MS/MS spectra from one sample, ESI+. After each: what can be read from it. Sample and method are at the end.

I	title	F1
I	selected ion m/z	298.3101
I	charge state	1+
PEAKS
picco 57.034: 34 (C3H5O+); picco 57.071: 104 (C4H9+); picco 67.055: 20 (C5H7+); picco 69.071: 41 (C5H9+); picco 71.086: 68 (C5H11+)
picco 81.071: 44 (C6H9+); picco 83.086: 41 (C6H11+); picco 85.102: 58 (C6H13+); picco 88.076: 32 (C4H10NO+); picco 95.086: 63 (C7H11+)
picco 97.102: 21 (C7H13+); picco 102.092: 37 (C5H12NO+); picco 109.102: 37 (C8H13+); picco 111.117: 13 (C8H15+); picco 123.117: 21 (C9H15+)
picco 137.133: 13 (C10H17+); picco 243.233: 21; picco 298.312: 999 (C19H40NO+ precursor)
-> Likely formula C19H39NO ([M+H]+, ion C19H40NO+). Elutes at 12.9 min.

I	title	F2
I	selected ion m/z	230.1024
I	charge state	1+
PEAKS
picco 81.034: 296 (C5H5O+); picco 86.061: 323 (C4H8NO+); picco 98.061: 523 (C5H8NO+); picco 105.070: 130 (C8H9+); picco 109.029: 260 (C6H5O2+)
picco 120.081: 567 (C8H10N+); picco 148.076: 162 (C9H10NO+ (CH6O4 lost)); picco 152.090: 275; picco 162.091: 132; picco 163.076: 999
picco 165.963: 158; picco 182.082: 249 (C9H12NO3+ (CH4O2 lost)); picco 189.102: 311; picco 194.081: 551 (C10H12NO3+ (2 H2O lost)); picco 194.101: 194
picco 202.124: 318; picco 212.090: 227; picco 212.109: 201
-> Best ion formula, uncertain: C10H16NO5+. Elutes at 12.8 min.

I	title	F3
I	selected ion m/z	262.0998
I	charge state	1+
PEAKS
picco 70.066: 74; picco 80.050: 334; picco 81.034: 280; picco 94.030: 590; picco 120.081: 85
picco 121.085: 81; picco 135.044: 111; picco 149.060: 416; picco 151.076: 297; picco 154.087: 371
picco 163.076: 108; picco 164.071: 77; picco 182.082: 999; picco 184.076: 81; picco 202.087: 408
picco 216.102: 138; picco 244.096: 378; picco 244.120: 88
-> By mass alone: 120.081 C8H10N+, 94.030 C5H4NO+, 81.034 C5H5O+, 80.050 C5H6N+, 70.066 C4H8N+. No formula scored well. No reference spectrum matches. Elutes at 12.9 min.

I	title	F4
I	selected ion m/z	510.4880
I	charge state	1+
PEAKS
picco 57.071: 110 (C4H9+); picco 60.045: 199 (C2H6NO+); picco 67.055: 75 (C5H7+); picco 69.071: 87 (C5H9+); picco 81.071: 170 (C6H9+)
picco 83.086: 122 (C6H11+); picco 95.086: 218 (C7H11+); picco 97.102: 108 (C7H13+); picco 104.107: 92 (C5H14NO+); picco 109.102: 140 (C8H13+)
picco 123.117: 89 (C9H15+); picco 142.027: 637; picco 238.254: 235 (C16H32N+); picco 256.264: 324 (C16H34NO+); picco 272.259: 126 (C16H34NO2+)
picco 369.353: 219; picco 492.478: 164 (C32H62NO2+ (H2O lost)); picco 510.490: 999 (C32H64NO3+ precursor)
-> The ion is C32H64NO3+. Elutes at 12.9 min.

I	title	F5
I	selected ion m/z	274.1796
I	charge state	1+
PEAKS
picco 57.071: 52 (C4H9+); picco 60.045: 38 (C2H6NO+); picco 62.061: 59 (C2H8NO+); picco 69.070: 64 (C5H9+); picco 121.029: 66 (C7H5O2+)
picco 124.076: 210 (C7H10NO+); picco 126.056: 39 (C6H8NO2+); picco 133.101: 78 (C10H13+); picco 145.101: 36 (C11H13+); picco 147.117: 56 (C11H15+)
picco 155.975: 40; picco 162.091: 41; picco 180.139: 105 (C11H18NO+ (C6H6O lost)); picco 199.065: 38; picco 214.107: 41
picco 256.096: 54; picco 257.192: 36; picco 274.181: 999 (C17H24NO2+ precursor)
-> Best ion formula, uncertain: C17H24NO2+. Elutes at 12.9 min.

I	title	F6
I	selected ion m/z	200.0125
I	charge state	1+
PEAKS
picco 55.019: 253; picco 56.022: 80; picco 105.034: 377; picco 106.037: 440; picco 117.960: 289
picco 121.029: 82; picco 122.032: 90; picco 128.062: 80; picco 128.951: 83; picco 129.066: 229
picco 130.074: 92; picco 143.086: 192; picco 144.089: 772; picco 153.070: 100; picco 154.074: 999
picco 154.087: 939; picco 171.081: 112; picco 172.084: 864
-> By mass alone: 55.019 C3H3O+. No formula scored well. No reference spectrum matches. Elutes at 13.0 min.

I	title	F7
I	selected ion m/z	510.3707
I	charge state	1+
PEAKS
picco 57.071: 228 (C4H9+); picco 60.045: 329 (C2H6NO+); picco 69.070: 165 (C5H9+); picco 71.086: 158 (C5H11+); picco 81.070: 300 (C6H9+)
picco 83.087: 225 (C6H11+); picco 95.086: 358 (C7H11+); picco 97.102: 159 (C7H13+); picco 104.108: 193 (C5H14NO+); picco 109.102: 192 (C8H13+)
picco 142.027: 999 (C2H9NO4P+); picco 147.117: 141 (C11H15+); picco 161.132: 137 (C12H17+); picco 238.253: 389 (C16H32N+); picco 256.264: 494 (C16H34NO+)
picco 272.258: 176; picco 369.352: 287; picco 492.477: 270
-> Likely CC(C)CCCC(C)C1CCC2C3CC=C4CC(OP(=O)(O)OCCN)CCC4(C)C3CCC12C or a close isomer (C29H52NO4P, [M+H]+). Likely class: Steroids and steroid derivatives. Elutes at 12.9 min.

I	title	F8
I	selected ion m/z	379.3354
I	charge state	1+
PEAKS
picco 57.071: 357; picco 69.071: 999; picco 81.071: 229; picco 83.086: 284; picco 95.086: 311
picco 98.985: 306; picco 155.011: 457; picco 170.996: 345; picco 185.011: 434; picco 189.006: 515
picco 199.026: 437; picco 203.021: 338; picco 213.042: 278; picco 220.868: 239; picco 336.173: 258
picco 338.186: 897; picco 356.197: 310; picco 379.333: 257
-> Best ion formula, uncertain: C28H43+. The call may need more than this one scan. Elutes at 12.9 min.

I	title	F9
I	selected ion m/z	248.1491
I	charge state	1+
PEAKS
picco 81.070: 127 (C6H9+); picco 91.055: 105 (C7H7+); picco 95.086: 144 (C7H11+); picco 98.097: 105 (C6H12N+); picco 109.028: 107
picco 121.102: 254 (C9H13+); picco 122.105: 118; picco 124.087: 287; picco 125.091: 225; picco 135.118: 162 (C10H15+)
picco 136.121: 149; picco 149.133: 99; picco 150.136: 115; picco 220.098: 99; picco 225.043: 234
picco 230.118: 111; picco 230.140: 999 (C11H20NO4+ (H2O lost)); picco 248.153: 401 (C11H22NO5+ precursor)
-> Likely formula C11H21NO5 ([M+H]+, ion C11H22NO5+). Elutes at 12.9 min.

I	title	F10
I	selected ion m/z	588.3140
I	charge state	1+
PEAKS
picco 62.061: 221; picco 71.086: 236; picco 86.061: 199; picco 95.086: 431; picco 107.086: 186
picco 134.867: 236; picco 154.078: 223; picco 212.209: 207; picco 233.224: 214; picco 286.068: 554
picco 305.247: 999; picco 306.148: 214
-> By mass alone: 107.086 C8H11+, 95.086 C7H11+, 86.061 C4H8NO+, 71.086 C5H11+, 62.061 C2H8NO+. No formula scored well. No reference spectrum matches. Elutes at 12.8 min.

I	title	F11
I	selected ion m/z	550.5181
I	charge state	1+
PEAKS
picco 60.045: 64 (C2H6NO+); picco 69.071: 60 (C5H9+); picco 81.071: 85 (C6H9+); picco 83.086: 53 (C6H11+); picco 95.086: 129 (C7H11+)
picco 109.102: 61 (C8H13+); picco 142.027: 85; picco 264.269: 60 (C18H34N+); picco 265.272: 52; picco 266.285: 95 (C18H36N+)
picco 267.233: 105 (C17H31O2+); picco 284.294: 64; picco 306.280: 142 (C20H36NO+); picco 308.296: 70 (C20H38NO+); picco 324.292: 108 (C20H38NO2+)
picco 326.307: 63 (C20H40NO2+); picco 532.508: 161; picco 550.522: 999 (C35H68NO3+ precursor)
-> Best ion formula, uncertain: C35H68NO3+. Elutes at 12.8 min.

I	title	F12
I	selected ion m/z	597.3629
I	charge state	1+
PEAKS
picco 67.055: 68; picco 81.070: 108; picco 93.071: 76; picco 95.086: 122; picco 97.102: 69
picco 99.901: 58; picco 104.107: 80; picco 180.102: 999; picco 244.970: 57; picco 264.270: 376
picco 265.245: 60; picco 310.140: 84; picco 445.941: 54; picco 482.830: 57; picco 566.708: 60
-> By mass alone: 104.107 C5H14NO+, 97.102 C7H13+, 95.086 C7H11+, 93.071 C7H9+, 81.070 C6H9+, 67.055 C5H7+. No formula scored well. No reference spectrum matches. Elutes at 12.8 min.

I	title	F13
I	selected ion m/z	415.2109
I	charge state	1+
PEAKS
picco 76.040: 112; picco 81.071: 47 (C6H9+); picco 95.086: 64 (C7H11+); picco 107.086: 40; picco 109.101: 55 (C8H13+)
picco 119.086: 999 (C9H11+); picco 121.101: 52 (C9H13+); picco 135.117: 46 (C10H15+); picco 151.076: 153 (C9H11O2+); picco 158.082: 68
picco 177.092: 87 (C11H13O2+); picco 191.107: 50 (C12H15O2+); picco 201.165: 76 (C15H21+); picco 215.179: 76; picco 321.257: 46
picco 322.262: 40; picco 339.269: 75; picco 340.272: 105
-> Likely formula C24H30O6 ([M+H]+, ion C24H31O6+). Elutes at 12.9 min.
Chance of each structure for C24H30O6 [M+H]+: Eplerenone, COC(=O)C1C=C2CC(=O)CCC2(C)C23OC2CC2(C)C(CCC24CCC(=O)O4)C13 (18%); CCc1ccc(C2OC3COC(c4ccc(CC)cc4)OC3C(C(O)CO)O2)cc1 (4%); Dimethyldibenzylidene sorbitol, Cc1ccc(C2OC3COC(c4ccc(C)c(C)c4)OC3C(C(O)CO)O2)cc1C (4%); none of these (74%)

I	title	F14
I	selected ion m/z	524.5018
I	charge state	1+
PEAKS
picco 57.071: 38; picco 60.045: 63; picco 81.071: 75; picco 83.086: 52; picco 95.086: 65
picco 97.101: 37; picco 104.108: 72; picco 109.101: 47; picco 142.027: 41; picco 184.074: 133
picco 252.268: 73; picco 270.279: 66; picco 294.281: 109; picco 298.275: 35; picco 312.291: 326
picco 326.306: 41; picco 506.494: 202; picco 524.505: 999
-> Mass differences fit H2O to 506.494. By mass alone: 109.101 C8H13+, 104.108 C5H14NO+, 97.101 C7H13+, 95.086 C7H11+, 83.086 C6H11+, 81.071 C6H9+, 60.045 C2H6NO+, 57.071 C4H9+. Often a marker: 104.108 (choline); isomers are possible. No formula scored well. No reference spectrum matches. Elutes at 12.9 min.

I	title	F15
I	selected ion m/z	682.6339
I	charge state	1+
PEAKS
picco 57.070: 57 (C4H9+); picco 60.045: 429 (C2H6NO+); picco 71.086: 68 (C5H11+); picco 81.070: 81 (C6H9+); picco 95.086: 94 (C7H11+)
picco 252.268: 108; picco 262.253: 154 (C18H32N+); picco 264.269: 999 (C18H34N+); picco 265.074: 48; picco 276.268: 65
picco 280.265: 69 (C18H34NO+); picco 282.280: 425 (C18H36NO+); picco 300.290: 128; picco 338.234: 46; picco 485.802: 49
picco 628.588: 48 (C38H78NO5+ (C4H6 lost)); picco 646.611: 107; picco 664.619: 68
-> Probably Cer 42:1;O4, C42H83NO5, as [M+H]+. Elutes at 12.9 min.

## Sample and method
Source given for the study: cereal vinegar sediment (food)
Instrument: Q Exactive HF-X
Study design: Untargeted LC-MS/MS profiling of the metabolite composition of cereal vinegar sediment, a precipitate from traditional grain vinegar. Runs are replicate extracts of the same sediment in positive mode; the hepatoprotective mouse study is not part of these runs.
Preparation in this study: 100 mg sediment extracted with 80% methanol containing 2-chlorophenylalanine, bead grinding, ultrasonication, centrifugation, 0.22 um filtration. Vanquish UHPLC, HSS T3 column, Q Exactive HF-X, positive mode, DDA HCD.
Material: cereal vinegar sediment
Method: positive mode, HSS T3, Q Exactive HF-X
Extract: 80% methanol
Data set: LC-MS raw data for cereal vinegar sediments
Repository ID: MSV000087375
